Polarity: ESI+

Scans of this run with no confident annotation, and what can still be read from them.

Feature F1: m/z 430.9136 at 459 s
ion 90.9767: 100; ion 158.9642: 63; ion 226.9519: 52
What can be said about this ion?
Reads as salt cluster ion (C6H6O12Na7+).

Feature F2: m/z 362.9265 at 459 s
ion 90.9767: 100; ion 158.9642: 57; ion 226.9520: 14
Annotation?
Reads as salt cluster ion (C5H5O10Na6+).

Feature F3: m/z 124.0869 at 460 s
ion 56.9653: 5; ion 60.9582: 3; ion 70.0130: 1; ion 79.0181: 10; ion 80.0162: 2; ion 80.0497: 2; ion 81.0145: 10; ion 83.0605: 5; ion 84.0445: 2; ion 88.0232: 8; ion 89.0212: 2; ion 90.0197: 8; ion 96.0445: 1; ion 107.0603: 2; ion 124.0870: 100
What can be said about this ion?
Ion formula C6H10N3+; adduct and structure open.

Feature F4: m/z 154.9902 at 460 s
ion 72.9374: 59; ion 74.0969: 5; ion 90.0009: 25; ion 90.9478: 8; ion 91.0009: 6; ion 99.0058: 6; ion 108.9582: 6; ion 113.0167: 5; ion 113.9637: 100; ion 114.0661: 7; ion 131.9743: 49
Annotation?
Reads as inorganic or metal-containing ion.

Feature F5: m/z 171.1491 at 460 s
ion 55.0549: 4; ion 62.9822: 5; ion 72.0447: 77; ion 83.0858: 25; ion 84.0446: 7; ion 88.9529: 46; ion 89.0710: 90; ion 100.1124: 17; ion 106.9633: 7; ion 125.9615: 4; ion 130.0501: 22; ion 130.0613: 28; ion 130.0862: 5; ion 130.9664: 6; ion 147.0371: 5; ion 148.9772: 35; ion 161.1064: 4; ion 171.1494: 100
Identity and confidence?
Likely formula C9H18N2O ([M+H]+, ion C9H19N2O+).
Peak formulas, by exact mass: 171.1494 C9H19N2O+ (precursor); 100.1124 C6H14N+ (loss of C3H5NO); 89.0710 C3H9N2O+ (loss of C6H10); 84.0446 C4H6NO+ (loss of C5H13N); 83.0858 C6H11+ (loss of C3H8N2O); 72.0447 C3H6NO+ (loss of C6H13N); 55.0549 C4H7+
Ranked candidates for C9H18N2O [M+H]+: 3-Cyclohexyl-1,1-dimethylurea, CN(C)C(=O)NC1CCCCC1: 0.31; 1-Cyclohexyl-3-ethylurea, CCNC(=O)NC1CCCCC1: 0.04; other: 0.65

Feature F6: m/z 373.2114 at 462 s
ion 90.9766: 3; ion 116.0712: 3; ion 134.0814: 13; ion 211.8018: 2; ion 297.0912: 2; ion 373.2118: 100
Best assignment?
Ranked ion formulas (unconfirmed): C21H29N2O4+ 0.16. Fragments with one fitting formula: 134.0814 C5H12NO3+, 116.0712 C5H10NO2+.

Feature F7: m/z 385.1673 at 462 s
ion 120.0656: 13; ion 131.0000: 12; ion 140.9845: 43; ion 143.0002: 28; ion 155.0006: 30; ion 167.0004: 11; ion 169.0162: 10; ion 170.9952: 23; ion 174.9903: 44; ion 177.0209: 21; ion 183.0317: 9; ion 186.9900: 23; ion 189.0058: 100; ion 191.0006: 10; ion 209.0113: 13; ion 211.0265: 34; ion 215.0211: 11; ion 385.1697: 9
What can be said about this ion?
Reads as nickel adduct ion (NiC14H35N2O4S+).

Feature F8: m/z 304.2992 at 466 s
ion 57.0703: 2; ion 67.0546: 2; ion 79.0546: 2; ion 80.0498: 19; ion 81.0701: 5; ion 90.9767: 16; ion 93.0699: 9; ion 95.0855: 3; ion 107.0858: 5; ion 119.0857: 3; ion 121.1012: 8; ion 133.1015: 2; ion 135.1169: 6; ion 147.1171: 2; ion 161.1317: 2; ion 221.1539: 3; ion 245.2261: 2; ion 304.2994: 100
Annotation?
Likely Cetylpyridinium, CCCCCCCCCCCCCCCC[n+]1ccccc1 or a close isomer (C21H38N, [M]+). Class: Pyridines and derivatives. A better scan would help confirm this.
Peak formulas, by exact mass: 304.2994 C21H38N+ (precursor); 245.2261 C18H29+ (loss of C3H9N); 161.1317 C12H17+; 147.1171 C11H15+; 135.1169 C10H15+; 133.1015 C10H13+; 121.1012 C9H13+; 119.0857 C9H11+; 107.0858 C8H11+; 95.0855 C7H11+; 93.0699 C7H9+; 81.0701 C6H9+; 80.0498 C5H6N+; 79.0546 C6H7+; 67.0546 C5H7+; 57.0703 C4H9+
Ranked candidates for C21H38N [M]+: Cetylpyridinium, CCCCCCCCCCCCCCCC[n+]1ccccc1: 0.84; other: 0.16

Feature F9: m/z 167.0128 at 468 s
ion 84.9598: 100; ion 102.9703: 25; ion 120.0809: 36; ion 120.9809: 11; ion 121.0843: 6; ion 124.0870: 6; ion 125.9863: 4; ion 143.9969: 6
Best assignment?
Reads as calcium adduct ion (CaC5H7N2O2+).

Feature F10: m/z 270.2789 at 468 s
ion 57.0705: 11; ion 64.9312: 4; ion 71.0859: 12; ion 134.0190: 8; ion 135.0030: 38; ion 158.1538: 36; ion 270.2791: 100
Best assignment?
Likely formula C17H35NO ([M+H]+, ion C17H36NO+).
Peak formulas, by exact mass: 270.2791 C17H36NO+ (precursor); 158.1538 C9H20NO+; 71.0859 C5H11+; 57.0705 C4H9+
Ranked candidates for C17H35NO [M+H]+: N-octylnonanamide, CCCCCCCCNC(=O)CCCCCCCC: 0.13; N,N-bis(2-ethylhexyl)formamide, CCCCC(CC)CN(C=O)CC(CC)CCCC: 0.06; N,N-dioctylformamide, CCCCCCCCN(C=O)CCCCCCCC: 0.06; 7-methyl-N-octyloctanamide, CCCCCCCCNC(=O)CCCCCC(C)C: 0.04; other: 0.71

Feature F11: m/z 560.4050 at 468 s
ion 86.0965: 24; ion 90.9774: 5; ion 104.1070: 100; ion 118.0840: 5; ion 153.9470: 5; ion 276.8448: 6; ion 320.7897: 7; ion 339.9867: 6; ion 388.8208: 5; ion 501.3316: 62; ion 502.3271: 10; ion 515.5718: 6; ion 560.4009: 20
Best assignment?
Likely the lipid LPC O-20:0 (C28H60NO6P, [M+Na]+).
Peak formulas, by exact mass: 560.4009 C28H60NNaO6P+ (precursor); 502.3271 C24H50NNaO6P+ (loss of C4H10); 501.3316 C25H51NaO6P+ (loss of C3H9N); 104.1070 C5H14NO+; 86.0965 C5H12N+

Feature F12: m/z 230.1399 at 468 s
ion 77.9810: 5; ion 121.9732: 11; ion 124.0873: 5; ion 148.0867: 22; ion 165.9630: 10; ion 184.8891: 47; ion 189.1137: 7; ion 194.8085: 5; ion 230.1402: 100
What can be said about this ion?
Best ion formula, uncertain: C12H16N5+. Another ion of the same compound would help confirm this.

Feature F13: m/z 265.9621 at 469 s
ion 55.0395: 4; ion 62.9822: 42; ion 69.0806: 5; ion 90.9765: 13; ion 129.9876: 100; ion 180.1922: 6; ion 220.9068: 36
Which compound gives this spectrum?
Reads as inorganic or metal-containing ion.

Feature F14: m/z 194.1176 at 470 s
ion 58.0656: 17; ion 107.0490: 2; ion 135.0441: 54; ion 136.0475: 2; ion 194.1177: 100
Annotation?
Tentatively (4-carboxyphenyl)methyl-trimethylazanium, C[N+](C)(C)Cc1ccc(C(=O)O)cc1 (C11H16NO2, [M]+).
Peak formulas, by exact mass: 194.1177 C11H16NO2+ (precursor); 135.0441 C8H7O2+ (loss of C3H9N); 107.0490 C7H7O+ (loss of C4H9NO); 58.0656 C3H8N+
Ranked candidates for C11H16NO2 [M]+: (4-carboxyphenyl)methyl-trimethylazanium, C[N+](C)(C)Cc1ccc(C(=O)O)cc1: 0.58; (3-carboxyphenyl)methyl-trimethylazanium, C[N+](C)(C)Cc1cccc(C(=O)O)c1: 0.06; other: 0.36

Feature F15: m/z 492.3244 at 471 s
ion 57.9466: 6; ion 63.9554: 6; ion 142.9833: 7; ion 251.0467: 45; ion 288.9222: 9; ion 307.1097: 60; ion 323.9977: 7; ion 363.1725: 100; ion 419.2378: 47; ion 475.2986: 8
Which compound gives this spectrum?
Tentatively bis(2,4-ditert-butylphenyl) hydrogen phosphate, CC(C)(C)c1ccc(OP(=O)(O)Oc2ccc(C(C)(C)C)cc2C(C)(C)C)c(C(C)(C)C)c1 (C28H43O4P, [M+NH4]+).
Peak formulas, by exact mass: 475.2986 C28H44O4P+ (loss of NH3); 363.1725 C20H28O4P+; 307.1097 C16H20O4P+; 251.0467 C12H12O4P+
Ranked candidates for C28H43O4P [M+NH4]+: bis(2,4-ditert-butylphenyl) hydrogen phosphate, CC(C)(C)c1ccc(OP(=O)(O)Oc2ccc(C(C)(C)C)cc2C(C)(C)C)c(C(C)(C)C)c1: 0.63; bis(2,6-ditert-butylphenyl) hydrogen phosphate, CC(C)(C)c1cccc(C(C)(C)C)c1OP(=O)(O)Oc1c(C(C)(C)C)cccc1C(C)(C)C: 0.04; bis(3,5-ditert-butylphenyl) hydrogen phosphate, CC(C)(C)c1cc(OP(=O)(O)Oc2cc(C(C)(C)C)cc(C(C)(C)C)c2)cc(C(C)(C)C)c1: 0.03; other: 0.30

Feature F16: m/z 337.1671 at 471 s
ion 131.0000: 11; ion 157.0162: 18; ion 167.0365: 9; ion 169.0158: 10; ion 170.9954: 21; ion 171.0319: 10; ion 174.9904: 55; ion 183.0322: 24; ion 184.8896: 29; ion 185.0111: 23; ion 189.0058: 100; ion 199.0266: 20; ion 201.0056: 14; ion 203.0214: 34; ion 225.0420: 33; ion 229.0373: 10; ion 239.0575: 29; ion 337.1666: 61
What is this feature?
Reads as metal adduct ion.

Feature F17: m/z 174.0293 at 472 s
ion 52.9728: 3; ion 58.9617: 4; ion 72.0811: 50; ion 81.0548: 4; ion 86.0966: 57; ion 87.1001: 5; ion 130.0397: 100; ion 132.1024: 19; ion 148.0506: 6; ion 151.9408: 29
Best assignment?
Mass differences fit CO2 to 130.0397. Fragments with one fitting formula: 130.0397 C7H4N3+.

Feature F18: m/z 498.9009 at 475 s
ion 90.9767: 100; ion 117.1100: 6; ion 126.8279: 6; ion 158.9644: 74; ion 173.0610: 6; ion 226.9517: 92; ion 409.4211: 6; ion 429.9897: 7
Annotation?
Reads as salt cluster ion (C7H3O10F6Na6+).

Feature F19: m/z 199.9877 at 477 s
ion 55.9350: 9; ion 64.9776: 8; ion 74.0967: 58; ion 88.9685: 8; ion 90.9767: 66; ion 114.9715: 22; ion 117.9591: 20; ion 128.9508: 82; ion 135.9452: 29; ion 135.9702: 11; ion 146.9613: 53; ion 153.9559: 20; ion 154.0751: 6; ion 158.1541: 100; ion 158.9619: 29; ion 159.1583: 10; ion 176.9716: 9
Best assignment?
Reads as inorganic or metal-containing ion.

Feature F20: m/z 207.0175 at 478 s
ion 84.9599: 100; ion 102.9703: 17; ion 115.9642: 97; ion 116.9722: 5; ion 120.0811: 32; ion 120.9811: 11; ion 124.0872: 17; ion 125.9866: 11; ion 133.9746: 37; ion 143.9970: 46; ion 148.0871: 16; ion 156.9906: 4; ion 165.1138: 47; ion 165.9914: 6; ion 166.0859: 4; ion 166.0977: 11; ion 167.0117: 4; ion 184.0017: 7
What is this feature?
Reads as inorganic or metal-containing ion. A better scan would help confirm this.

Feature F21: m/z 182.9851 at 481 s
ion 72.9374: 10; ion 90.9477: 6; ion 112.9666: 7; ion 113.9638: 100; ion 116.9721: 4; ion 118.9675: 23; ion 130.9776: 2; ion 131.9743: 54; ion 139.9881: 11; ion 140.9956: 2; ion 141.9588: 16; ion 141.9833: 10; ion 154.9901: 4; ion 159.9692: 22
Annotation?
Reads as inorganic or metal-containing ion.

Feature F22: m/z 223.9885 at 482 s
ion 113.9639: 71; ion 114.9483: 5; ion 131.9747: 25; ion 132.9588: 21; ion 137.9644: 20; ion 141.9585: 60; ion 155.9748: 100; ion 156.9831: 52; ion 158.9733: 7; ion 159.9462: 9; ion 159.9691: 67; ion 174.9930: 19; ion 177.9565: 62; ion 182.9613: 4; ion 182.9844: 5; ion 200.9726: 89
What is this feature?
Reads as inorganic or metal-containing ion.

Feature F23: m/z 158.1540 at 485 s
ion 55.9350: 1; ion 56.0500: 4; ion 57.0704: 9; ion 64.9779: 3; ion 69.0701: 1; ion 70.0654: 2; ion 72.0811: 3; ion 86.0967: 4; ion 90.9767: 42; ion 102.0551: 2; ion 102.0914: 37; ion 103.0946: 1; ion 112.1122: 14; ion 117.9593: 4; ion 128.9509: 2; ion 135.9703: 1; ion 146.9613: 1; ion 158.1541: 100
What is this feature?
Likely formula C9H19NO ([M+H]+, ion C9H20NO+).
Peak formulas, by exact mass: 158.1541 C9H20NO+ (precursor); 112.1122 C7H14N+ (loss of C2H6O); 102.0914 C5H12NO+ (loss of C4H8); 86.0967 C5H12N+ (loss of C4H8O); 72.0811 C4H10N+ (loss of C5H10O); 70.0654 C4H8N+ (loss of C5H12O); 57.0704 C4H9+; 56.0500 C3H6N+

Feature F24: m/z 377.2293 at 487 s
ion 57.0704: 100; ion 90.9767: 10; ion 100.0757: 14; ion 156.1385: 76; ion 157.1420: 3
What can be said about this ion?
Fragments with one fitting formula: 156.1385 C9H18NO+, 100.0757 C5H10NO+, 57.0704 C4H9+.

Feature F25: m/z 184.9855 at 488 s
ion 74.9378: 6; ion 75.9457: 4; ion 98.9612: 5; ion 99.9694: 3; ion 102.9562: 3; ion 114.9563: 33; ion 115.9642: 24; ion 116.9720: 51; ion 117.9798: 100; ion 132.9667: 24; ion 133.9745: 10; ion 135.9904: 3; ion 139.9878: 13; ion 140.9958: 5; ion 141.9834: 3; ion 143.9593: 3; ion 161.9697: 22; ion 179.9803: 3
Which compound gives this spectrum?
Reads as inorganic or metal-containing ion.
